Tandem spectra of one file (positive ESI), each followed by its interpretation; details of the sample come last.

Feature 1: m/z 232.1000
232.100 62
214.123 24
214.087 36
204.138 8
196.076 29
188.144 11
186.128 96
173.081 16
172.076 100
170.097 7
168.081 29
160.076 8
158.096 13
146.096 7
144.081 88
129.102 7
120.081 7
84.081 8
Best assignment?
By mass alone: 84.081 C5H10N+. RT = 2.7 min

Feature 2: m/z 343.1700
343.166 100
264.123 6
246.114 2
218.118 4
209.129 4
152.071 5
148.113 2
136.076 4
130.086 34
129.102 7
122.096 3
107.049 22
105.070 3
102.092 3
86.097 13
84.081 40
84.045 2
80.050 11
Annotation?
By mass alone: 152.071 C8H10NO2+, 148.113 C10H14N+, 136.076 C8H10NO+, 130.086 C6H12NO2+, 129.102 C6H13N2O+, 122.096 C8H12N+, 107.049 C7H7O+, 105.070 C8H9+, 102.092 C5H12NO+, 86.097 C5H12N+, 84.081 C5H10N+, 84.045 C4H6NO+, 80.050 C5H6N+. Commonly read as 86.097 (leucine or isoleucine immonium), 84.081 (lysine or pipecolate immonium), though other structures fit. RT = 2.1 min

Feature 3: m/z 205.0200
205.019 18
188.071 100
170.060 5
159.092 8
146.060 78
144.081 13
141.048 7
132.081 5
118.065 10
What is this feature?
Unknown. RT = 2.5 min

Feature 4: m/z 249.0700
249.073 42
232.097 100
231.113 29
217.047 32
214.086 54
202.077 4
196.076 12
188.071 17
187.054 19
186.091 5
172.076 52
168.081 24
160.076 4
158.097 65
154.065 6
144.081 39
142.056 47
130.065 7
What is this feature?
By mass alone: 158.097 C11H12N+, 144.081 C10H10N+, 130.065 C9H8N+. RT = 2.8 min

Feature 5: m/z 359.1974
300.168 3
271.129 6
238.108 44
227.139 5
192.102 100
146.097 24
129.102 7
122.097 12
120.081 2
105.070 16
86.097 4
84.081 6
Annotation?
Best ion formula, uncertain: C20H27N2O4+. Estimated probability 0.60. RT = 2.1 min.
Candidates for C20H26N2O4 [M+H]+, with the chance of each: CC(NCCc1ccc(N(C)CC(=O)O)cc1)C(O)c1ccc(O)cc1 13%; not listed 87%
Peak formulas, by exact mass: 238.108 C12H16NO4+ (C8H11N lost); 227.139 C11H19N2O3+ (C9H8O lost); 192.102 C11H14NO2+ (C9H13NO2 lost); 146.097 C10H12N+; 129.102 C6H13N2O+; 122.097 C8H12N+; 105.070 C8H9+; 84.081 C5H10N+

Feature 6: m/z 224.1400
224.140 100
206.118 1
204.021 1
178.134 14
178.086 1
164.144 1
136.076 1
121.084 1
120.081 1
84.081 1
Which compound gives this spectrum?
Formula candidates: C11H18N3O2+ (80% of fragment height). If right, neutral C11H17N3O2, [M+H]+. Assuming C11H18N3O2+: assigned ions: 178.134 C10H16N3+, 178.086 C10H12NO2+, 84.081 C5H10N+. Losses from the precursor: CH2O2 to 178.134. RT = 2.5 min

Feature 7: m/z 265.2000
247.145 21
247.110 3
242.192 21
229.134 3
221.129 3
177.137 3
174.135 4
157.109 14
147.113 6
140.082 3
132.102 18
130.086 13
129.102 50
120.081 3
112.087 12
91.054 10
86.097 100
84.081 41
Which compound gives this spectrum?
By mass alone: 129.102 C6H13N2O+, 112.087 C5H10N3+, 91.054 C7H7+, 86.097 C5H12N+, 84.081 C5H10N+. Commonly read as 86.097 (leucine or isoleucine immonium), 84.081 (lysine or pipecolate immonium), though other structures fit. RT = 2.5 min

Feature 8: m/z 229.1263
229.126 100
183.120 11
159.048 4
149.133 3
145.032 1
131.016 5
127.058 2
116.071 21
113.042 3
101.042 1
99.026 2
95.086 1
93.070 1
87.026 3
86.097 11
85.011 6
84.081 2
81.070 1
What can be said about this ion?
Losses from the precursor: CH2O2 to 183.120. By mass alone: 149.133 C11H17+, 116.071 C5H10NO2+, 95.086 C7H11+, 93.070 C7H9+, 81.070 C6H9+. RT = 2.1 min

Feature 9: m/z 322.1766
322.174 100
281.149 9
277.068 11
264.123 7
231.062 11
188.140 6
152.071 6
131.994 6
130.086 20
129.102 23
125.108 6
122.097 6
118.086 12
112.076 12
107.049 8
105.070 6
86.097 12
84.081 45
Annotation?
Formula candidates: C16H24N3O4+ (86% of fragment height). If right, neutral C16H23N3O4, [M+H]+. Assuming C16H24N3O4+: fragment formulas: 281.149 C14H21N2O4+, 264.123 C14H18NO4+, 188.140 C8H18N3O2+, 152.071 C8H10NO2+, 130.086 C6H12NO2+, 129.102 C6H13N2O+, 125.108 C7H13N2+, 122.097 C8H12N+, 118.086 C5H12NO2+, 112.076 C6H10NO+, 107.049 C7H7O+, 105.070 C8H9+, 86.097 C5H12N+, 84.081 C5H10N+. RT = 2.2 min

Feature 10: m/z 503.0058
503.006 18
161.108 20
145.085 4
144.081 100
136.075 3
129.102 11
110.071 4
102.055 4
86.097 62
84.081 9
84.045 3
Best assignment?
Formula candidates: C12H17N4O12P2S+ (100% of fragment height). By mass alone: 161.108 C10H13N2+, 144.081 C10H10N+, 129.102 C6H13N2O+, 86.097 C5H12N+, 84.081 C5H10N+. Commonly read as 86.097 (leucine or isoleucine immonium), though other structures fit. RT = 3.0 min

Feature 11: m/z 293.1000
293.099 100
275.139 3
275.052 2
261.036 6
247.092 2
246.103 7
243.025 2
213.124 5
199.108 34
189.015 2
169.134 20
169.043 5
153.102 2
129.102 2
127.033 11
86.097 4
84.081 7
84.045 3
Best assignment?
By mass alone: 153.102 C8H13N2O+, 129.102 C6H13N2O+, 86.097 C5H12N+, 84.081 C5H10N+, 84.045 C4H6NO+. Commonly read as 84.081 (lysine or pipecolate immonium), though other structures fit. RT = 2.6 min

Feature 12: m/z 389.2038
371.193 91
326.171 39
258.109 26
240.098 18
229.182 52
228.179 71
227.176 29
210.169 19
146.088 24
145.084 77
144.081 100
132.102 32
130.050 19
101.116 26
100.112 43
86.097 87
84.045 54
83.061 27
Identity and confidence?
Best ion formula, uncertain: C16H29N4O7+. Estimated probability 0.83. RT = 2.8 min.
Candidates for C16H28N4O7 [M+H]+, with the chance of each: Glu-Gln-Leu, CC(C)CC(NC(=O)C(CCC(N)=O)NC(=O)C(N)CCC(=O)O)C(=O)O 6%; Gln-Glu-Ile, CCC(C)C(NC(=O)C(CCC(=O)O)NC(=O)C(N)CCC(N)=O)C(=O)O 4%; Gln-Leu-Glu, CC(C)CC(NC(=O)C(N)CCC(N)=O)C(=O)NC(CCC(=O)O)C(=O)O 4%; Leu-Gln-Glu, CC(C)CC(N)C(=O)NC(CCC(N)=O)C(=O)NC(CCC(=O)O)C(=O)O 4%; not listed 82%
Peak formulas, by exact mass: 371.193 C16H27N4O6+ (H2O lost); 326.171 C15H24N3O5+ (CH5NO2 lost); 258.109 C10H16N3O5+ (C6H13NO2 lost); 240.098 C10H14N3O4+ (C6H15NO3 lost); 227.176 C12H23N2O2+ (C4H6N2O5 lost); 144.081 C10H10N+; 132.102 C6H14NO2+; 130.050 C5H8NO3+; 100.112 C6H14N+; 86.097 C5H12N+; 84.045 C4H6NO+; 83.061 C4H7N2+

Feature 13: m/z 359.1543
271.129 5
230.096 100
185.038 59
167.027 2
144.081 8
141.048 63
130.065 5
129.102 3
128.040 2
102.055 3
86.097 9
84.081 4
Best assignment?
Formula candidates: C18H23N4O2S+ (93% of fragment height). By mass alone: 144.081 C10H10N+, 86.097 C5H12N+. RT = 3.0 min

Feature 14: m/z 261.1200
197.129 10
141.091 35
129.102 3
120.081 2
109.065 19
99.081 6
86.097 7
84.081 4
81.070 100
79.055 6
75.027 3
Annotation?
Formula candidates: C9H17N4O5+ (82% of fragment height). By mass alone: 141.091 C8H13O2+, 109.065 C7H9O+, 99.081 C6H11O+, 86.097 C5H12N+, 81.070 C6H9+, 79.055 C6H7+. RT = 2.8 min

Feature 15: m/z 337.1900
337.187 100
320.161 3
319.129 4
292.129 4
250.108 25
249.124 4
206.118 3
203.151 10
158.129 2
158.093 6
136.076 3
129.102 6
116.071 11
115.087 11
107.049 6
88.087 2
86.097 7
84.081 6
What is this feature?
By mass alone: 158.129 C7H16N3O+, 136.076 C8H10NO+, 129.102 C6H13N2O+, 116.071 C5H10NO2+, 115.087 C5H11N2O+, 107.049 C7H7O+, 88.087 C3H10N3+, 86.097 C5H12N+, 84.081 C5H10N+. Commonly read as 86.097 (leucine or isoleucine immonium), 84.081 (lysine or pipecolate immonium), though other structures fit. RT = 2.4 min

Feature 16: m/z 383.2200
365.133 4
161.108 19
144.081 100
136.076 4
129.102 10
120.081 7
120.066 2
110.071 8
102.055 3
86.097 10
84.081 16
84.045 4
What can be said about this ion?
Formula candidates: C20H27N6O2+ (79% of fragment height). By mass alone: 161.108 C10H13N2+, 144.081 C10H10N+, 129.102 C6H13N2O+, 120.081 C8H10N+, 110.071 C5H8N3+, 86.097 C5H12N+, 84.081 C5H10N+. Commonly read as 84.081 (lysine or pipecolate immonium), though other structures fit. RT = 2.9 min

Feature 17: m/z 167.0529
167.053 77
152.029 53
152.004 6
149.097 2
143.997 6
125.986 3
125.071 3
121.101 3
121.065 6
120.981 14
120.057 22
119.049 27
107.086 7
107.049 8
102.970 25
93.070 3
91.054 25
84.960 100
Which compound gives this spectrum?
Ion C9H11OS+, likely [M+H]+ of C9H10OS; structure open. RT = 2.3 min

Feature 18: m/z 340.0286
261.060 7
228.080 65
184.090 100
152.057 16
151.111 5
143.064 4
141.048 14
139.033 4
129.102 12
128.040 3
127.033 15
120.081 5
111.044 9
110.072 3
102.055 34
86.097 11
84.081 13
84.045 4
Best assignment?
By mass alone: 129.102 C6H13N2O+, 111.044 C6H7O2+, 102.055 C4H8NO2+, 86.097 C5H12N+, 84.081 C5H10N+. RT = 2.6 min

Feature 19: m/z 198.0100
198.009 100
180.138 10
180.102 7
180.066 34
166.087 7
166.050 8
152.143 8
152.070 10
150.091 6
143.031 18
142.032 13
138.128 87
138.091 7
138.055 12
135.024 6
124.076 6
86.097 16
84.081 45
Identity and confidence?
Unknown. RT = 2.3 min

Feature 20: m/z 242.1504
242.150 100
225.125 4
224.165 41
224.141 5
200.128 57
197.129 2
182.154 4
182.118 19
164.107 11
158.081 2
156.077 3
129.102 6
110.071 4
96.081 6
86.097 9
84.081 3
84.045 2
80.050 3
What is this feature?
Ion C11H20N3O3+, likely [M+H]+ of C11H19N3O3; structure open. Estimated probability 0.88. RT = 2.7 min.
Candidates for C11H19N3O3 [M+H]+, with the chance of each: CC1(O)CC2CNC(=N)NC2(C)C(=O)CC1O 11%; CC12CC3CNC(=N)NC3(C)C(O)(CC1O)O2 9%; not listed 80%
Peak formulas, by exact mass: 242.150 C11H20N3O3+ (precursor); 200.128 C10H18NO3+ (CH2N2 lost); 197.129 C10H17N2O2+ (CH3NO lost); 182.118 C10H16NO2+ (CH4N2O lost); 164.107 C10H14NO+ (CH6N2O2 lost); 156.077 C6H10N3O2+ (C5H10O lost); 129.102 C6H13N2O+ (C5H7NO2 lost); 110.071 C5H8N3+ (C6H12O3 lost); 96.081 C6H10N+ (C5H10N2O3 lost); 86.097 C5H12N+ (C6H8N2O3 lost); 84.081 C5H10N+ (C6H10N2O3 lost); 84.045 C4H6NO+ (C7H14N2O2 lost); 80.050 C5H6N+ (C6H14N2O3 lost)

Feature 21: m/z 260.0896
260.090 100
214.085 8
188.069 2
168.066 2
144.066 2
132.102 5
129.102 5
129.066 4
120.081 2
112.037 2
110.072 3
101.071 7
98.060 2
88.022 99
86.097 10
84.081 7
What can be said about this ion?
The ion is C12H15NNaO4+. Another ion of the same compound would help confirm this. RT = 2.1 min

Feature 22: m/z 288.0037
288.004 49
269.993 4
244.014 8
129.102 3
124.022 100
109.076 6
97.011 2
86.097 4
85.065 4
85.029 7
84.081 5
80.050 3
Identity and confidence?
By mass alone: 85.029 C4H5O2+. RT = 2.3 min

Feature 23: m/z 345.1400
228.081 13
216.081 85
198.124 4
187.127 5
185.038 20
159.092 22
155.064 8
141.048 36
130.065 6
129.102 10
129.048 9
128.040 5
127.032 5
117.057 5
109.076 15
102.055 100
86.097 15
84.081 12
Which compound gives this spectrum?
By mass alone: 159.092 C10H11N2+, 130.065 C9H8N+, 129.102 C6H13N2O+, 109.076 C6H9N2+, 102.055 C4H8NO2+, 86.097 C5H12N+, 84.081 C5H10N+. Commonly read as 159.092 (tryptophan immonium), 86.097 (leucine or isoleucine immonium), though other structures fit. RT = 2.7 min

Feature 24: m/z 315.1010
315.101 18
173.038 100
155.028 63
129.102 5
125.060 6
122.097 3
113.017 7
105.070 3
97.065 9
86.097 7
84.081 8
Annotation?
Best ion formula, uncertain: C13H19N2O5S+. Estimated probability 0.79. RT = 2.2 min.
Peak formulas, by exact mass: 315.101 C13H19N2O5S+ (precursor); 173.038 C6H9N2O2S+ (C7H10O3 lost); 155.028 C6H7N2OS+ (C7H12O4 lost); 129.102 C6H13N2O+ (C7H6O4S lost); 125.060 C7H9O2+ (C6H10N2O3S lost); 113.017 C4H5N2S+; 97.065 C6H9O+; 86.097 C5H12N+; 84.081 C5H10N+

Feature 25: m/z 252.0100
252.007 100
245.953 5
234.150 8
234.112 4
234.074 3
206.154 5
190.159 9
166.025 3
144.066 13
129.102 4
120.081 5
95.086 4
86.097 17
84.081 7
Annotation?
Not annotated. RT = 3.0 min

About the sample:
Source given for the study: environmental samples
Mass spectrometer: Q Exactive
Extract: solid-phase extraction (PPL)
Setting: coral reef, Moorea
Material: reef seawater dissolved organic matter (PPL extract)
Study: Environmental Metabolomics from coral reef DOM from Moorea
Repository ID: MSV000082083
